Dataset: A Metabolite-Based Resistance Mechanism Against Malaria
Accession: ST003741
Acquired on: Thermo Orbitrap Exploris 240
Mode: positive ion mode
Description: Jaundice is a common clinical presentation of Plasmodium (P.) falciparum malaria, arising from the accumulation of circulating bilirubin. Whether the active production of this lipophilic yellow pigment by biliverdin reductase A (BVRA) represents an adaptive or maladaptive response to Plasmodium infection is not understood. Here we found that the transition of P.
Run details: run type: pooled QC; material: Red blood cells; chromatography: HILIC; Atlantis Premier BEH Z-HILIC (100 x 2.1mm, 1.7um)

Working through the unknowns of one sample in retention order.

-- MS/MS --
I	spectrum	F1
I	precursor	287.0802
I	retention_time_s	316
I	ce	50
(53.0550,29)
(81.0699,57) = C6H9+
(97.0055,51) = CH6O3P+
(131.8572,25)
(177.0677,100) = C7H14O3P+
(180.0802,79)
(231.1237,27)
ID: C9H21O6P2+; most likely C9H20O6P2 as [M+H]+. No structure assigned.
Candidates for C9H20O6P2 [M+H]+, with the chance of each: CCC1(COP(C)(=O)OC)COP(C)(=O)OC1, p=0.39; none of these, p=0.61

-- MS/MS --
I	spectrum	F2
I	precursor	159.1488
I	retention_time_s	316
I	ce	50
(72.0807,20) = C4H10N+
(88.0756,16) = C4H10NO+
(131.1176,14) = C6H15N2O+
(159.1487,100) = precursor
ID: C8H19N2O+; most likely C8H18N2O as [M+H]+. No structure assigned.
Candidates for C8H18N2O [M+H]+, with the chance of each: 2-(4-ethylpiperazin-1-yl)ethanol, CCN1CCN(CCO)CC1, p=0.13; none of these, p=0.87

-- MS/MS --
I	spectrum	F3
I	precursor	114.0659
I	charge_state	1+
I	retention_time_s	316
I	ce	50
(44.0494,91) = C2H6N+
(68.0494,10)
(86.0714,9) = C3H8N3+
(114.0659,100) = precursor
ID: Likely Creatinine, CN1CC(=O)NC1=N (C4H7N3O, [M+H]+). Likely class: Carboxylic acids and derivatives.
Candidates for C4H7N3O [M+H]+, with the chance of each: Creatinine, CN1CC(=O)NC1=N, p=0.84; none of these, p=0.16

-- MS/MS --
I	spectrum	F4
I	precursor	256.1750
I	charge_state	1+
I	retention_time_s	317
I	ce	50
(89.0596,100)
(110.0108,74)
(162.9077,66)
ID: Ion formula C10H26NO6+; adduct and structure open. Another ion of the same compound would help confirm this.

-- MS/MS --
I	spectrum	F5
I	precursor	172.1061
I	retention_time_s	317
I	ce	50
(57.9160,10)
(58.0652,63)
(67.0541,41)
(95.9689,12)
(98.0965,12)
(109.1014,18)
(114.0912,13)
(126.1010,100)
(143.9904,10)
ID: Mass differences fit CH2O2 to 126.1010. By mass alone: 114.0912 C6H12NO+, 67.0541 C5H7+, 58.0652 C3H8N+. The spectrum may be mixed.

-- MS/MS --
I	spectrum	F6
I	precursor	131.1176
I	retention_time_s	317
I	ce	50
(50.8960,6)
(86.0963,100) = C5H12N+
(88.0757,10) = C4H10NO+
(115.8411,6)
(131.1180,48) = precursor
ID: C6H15N2O+; most likely C6H14N2O as [M+H]+. No structure assigned. Likely class: Carboxylic acids and derivatives.
Candidates for C6H14N2O [M+H]+, with the chance of each: 2-(ethylamino)butanamide, CCNC(CC)C(N)=O, p=0.07; CC(C)CC(N)C(N)=O, p=0.05; isoleucinamide, CCC(C)C(N)C(N)=O, p=0.05; none of these, p=0.83

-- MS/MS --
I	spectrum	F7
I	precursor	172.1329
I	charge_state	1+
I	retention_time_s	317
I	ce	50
(58.0651,12) = C3H8N+
(67.0543,5) = C5H7+
(81.0697,3) = C6H9+
(98.0963,3) = C6H12N+
(109.0746,2)
(109.1016,4) = C8H13+
(126.1008,15)
(140.0138,2)
(172.1331,100) = precursor
ID: Ion formula C9H18NO2+; adduct and structure open.

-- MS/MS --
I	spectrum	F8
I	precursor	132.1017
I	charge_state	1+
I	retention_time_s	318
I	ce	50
(41.0385,1)
(44.0494,9) = C2H6N+
(69.0698,8) = C5H9+
(86.0964,100) = C5H12N+
(132.1019,5) = precursor
ID: Likely Leucine, CC(C)CC(N)C(=O)O or a close isomer (C6H13NO2, [M+H]+). Likely class: Carboxylic acids and derivatives.
Candidates for C6H13NO2 [M+H]+, with the chance of each: Leucine, CC(C)CC(N)C(=O)O, p=0.83; none of these, p=0.17

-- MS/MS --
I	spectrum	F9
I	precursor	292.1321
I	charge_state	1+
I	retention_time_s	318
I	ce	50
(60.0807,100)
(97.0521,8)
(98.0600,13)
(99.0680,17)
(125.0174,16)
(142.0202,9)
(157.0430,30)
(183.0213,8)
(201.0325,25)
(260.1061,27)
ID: Mass differences fit CH4O to 260.1061. By mass alone: 98.0600 C5H8NO+, 60.0807 C3H10N+. Ranked ion formulas (unconfirmed): C19H18NO2+, score 0.16; C11H22N3O4S+, score 0.11.

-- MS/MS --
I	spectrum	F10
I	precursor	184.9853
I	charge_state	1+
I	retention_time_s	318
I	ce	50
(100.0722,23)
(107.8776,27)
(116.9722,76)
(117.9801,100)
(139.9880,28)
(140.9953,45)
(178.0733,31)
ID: Reads as inorganic or metal-containing ion.

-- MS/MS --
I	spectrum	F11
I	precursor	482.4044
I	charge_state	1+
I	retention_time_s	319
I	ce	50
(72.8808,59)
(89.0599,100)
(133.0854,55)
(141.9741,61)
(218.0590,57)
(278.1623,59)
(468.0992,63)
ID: Tentative composition C25H56NO7+. This scan alone may not settle the call. Some main peaks are unassigned, so the spectrum may be mixed.

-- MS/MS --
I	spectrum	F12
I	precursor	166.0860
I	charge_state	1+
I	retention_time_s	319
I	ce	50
(65.9032,5)
(103.0544,11) = C8H7+
(120.0807,100) = C8H10N+
(166.0854,6) = precursor
ID: C9H12NO2+; most likely C9H11NO2 as [M+H]+. No structure assigned.
Candidates for C9H11NO2 [M+H]+, with the chance of each: Phenylalanine, NC(Cc1ccccc1)C(=O)O, p=0.36; none of these, p=0.64

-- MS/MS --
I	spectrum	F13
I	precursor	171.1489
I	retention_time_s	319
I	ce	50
(46.0652,100) = C2H8N+
(55.0542,41) = C4H7+
(57.0700,23) = C4H9+
(60.9898,22)
(71.0110,19)
(71.0348,19)
(72.0443,100) = C3H6NO+
(83.0855,36) = C6H11+
(89.0712,39) = C3H9N2O+
(171.1499,63) = precursor
ID: Likely 3-Cyclohexyl-1,1-dimethylurea, CN(C)C(=O)NC1CCCCC1 (C9H18N2O, [M+H]+). Likely class: Organic carbonic acids and derivatives.
Candidates for C9H18N2O [M+H]+, with the chance of each: 3-Cyclohexyl-1,1-dimethylurea, CN(C)C(=O)NC1CCCCC1, p=0.90; none of these, p=0.10

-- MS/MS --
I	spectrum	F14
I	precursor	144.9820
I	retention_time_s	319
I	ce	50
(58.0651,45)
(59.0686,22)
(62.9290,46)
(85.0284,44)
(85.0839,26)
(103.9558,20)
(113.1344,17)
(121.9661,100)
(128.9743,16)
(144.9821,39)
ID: Reads as inorganic or metal-containing ion. This scan alone may not settle the call. The spectrum may be mixed.

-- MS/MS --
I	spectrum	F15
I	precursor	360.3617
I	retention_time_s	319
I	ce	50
(58.0651,44) = C3H8N+
(91.0544,100) = C7H7+
(147.1291,31)
(360.3621,67) = precursor
ID: Likely Cetalkonium, CCCCCCCCCCCCCCCC[N+](C)(C)Cc1ccccc1 or a close isomer (C25H46N, [M]+). Likely class: Benzene and substituted derivatives.
Candidates for C25H46N [M]+, with the chance of each: Cetalkonium, CCCCCCCCCCCCCCCC[N+](C)(C)Cc1ccccc1, p=0.72; benzyl-(2-ethyltetradecyl)-dimethylazanium, CCCCCCCCCCCCC(CC)C[N+](C)(C)Cc1ccccc1, p=0.03; none of these, p=0.25
